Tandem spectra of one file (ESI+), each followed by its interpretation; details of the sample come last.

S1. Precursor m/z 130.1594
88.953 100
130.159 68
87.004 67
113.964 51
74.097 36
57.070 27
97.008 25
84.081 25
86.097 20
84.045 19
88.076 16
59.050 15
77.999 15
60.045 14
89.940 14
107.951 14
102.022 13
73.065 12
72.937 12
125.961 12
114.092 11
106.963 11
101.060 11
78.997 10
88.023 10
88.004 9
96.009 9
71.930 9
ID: Ion formula probably C8H20N+. A better scan would help confirm this. Much of the strong signal is not assigned to this ion. It comes off at 2.8 min.

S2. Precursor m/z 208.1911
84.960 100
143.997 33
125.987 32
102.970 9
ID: Ion formula probably C10H26NO3+. This spectrum alone may not be enough to confirm it. Much of the strong signal is not assigned to this ion. It comes off at 2.9 min.

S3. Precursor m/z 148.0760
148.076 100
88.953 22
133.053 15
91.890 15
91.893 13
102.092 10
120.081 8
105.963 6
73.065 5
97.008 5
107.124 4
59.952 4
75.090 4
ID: Ion formula C9H10NO+; adduct and structure open. It comes off at 2.9 min.

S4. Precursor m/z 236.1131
159.065 100 C7H11O4+ (loss of C2H7NO2)
86.097 14
126.128 13
57.034 11 C3H5O+ (loss of C6H13NO5)
160.069 7
ID: [M+NH4]+ of C9H14O6, probably triacetin, CC(=O)OCC(COC(C)=O)OC(C)=O. Confidence 0.82. It comes off at 2.9 min.
Ranked candidates for C9H14O6 [M+NH4]+: triacetin, CC(=O)OCC(COC(C)=O)OC(C)=O (0.82); something else (0.18)

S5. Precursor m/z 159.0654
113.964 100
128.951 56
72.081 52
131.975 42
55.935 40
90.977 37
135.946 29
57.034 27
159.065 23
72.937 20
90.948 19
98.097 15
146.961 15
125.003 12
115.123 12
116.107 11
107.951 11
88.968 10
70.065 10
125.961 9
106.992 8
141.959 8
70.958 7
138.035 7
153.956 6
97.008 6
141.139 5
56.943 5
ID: Ion formula C7H11O4+; adduct and structure open. A better scan would help confirm this. Much of the strong signal is not assigned to this ion. It comes off at 2.9 min.

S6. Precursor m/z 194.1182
194.118 100 precursor
135.044 55 C8H7O2+ (loss of C3H9N)
58.066 19 C3H8N+ (loss of C8H8O2)
130.017 9
89.060 6
131.951 5
125.964 5
126.972 5
172.978 5
136.048 5
135.117 4 C10H15+ (loss of CHNO2)
91.891 4
109.959 4
152.947 4
149.962 4
86.096 3 C5H12N+ (loss of C6H4O2)
93.070 3 C7H9+ (loss of C4H7NO2)
ID: Ion formula probably C11H16NO2+. Confidence 0.66. It comes off at 2.9 min.
Ranked candidates for C11H16NO2 [M]+: (3-carboxyphenyl)methyl-trimethylazanium, C[N+](C)(C)Cc1cccc(C(=O)O)c1 (0.39); (4-carboxyphenyl)methyl-trimethylazanium, C[N+](C)(C)Cc1ccc(C(=O)O)cc1 (0.05); something else (0.56)

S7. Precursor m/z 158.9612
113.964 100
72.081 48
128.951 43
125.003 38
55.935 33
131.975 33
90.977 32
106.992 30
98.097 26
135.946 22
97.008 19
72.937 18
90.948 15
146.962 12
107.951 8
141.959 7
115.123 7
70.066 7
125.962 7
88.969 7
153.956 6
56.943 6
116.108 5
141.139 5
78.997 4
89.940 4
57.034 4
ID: Reads as inorganic or metal-containing ion. Confidence 0.80. It comes off at 3.0 min.

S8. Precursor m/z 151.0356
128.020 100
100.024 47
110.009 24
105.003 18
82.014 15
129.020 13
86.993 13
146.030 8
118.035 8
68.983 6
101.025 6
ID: Reads as magnesium adduct ion (MgC5H7N2O2+). Confidence 0.79. It comes off at 3.1 min.

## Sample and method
Organism: Homo sapiens
MS platform: Q Exactive
Study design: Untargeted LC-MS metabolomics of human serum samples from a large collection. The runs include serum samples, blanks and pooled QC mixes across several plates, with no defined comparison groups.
Sample: material: serum
Dataset: U19 T1000 Serum Untargeted Metabolomics
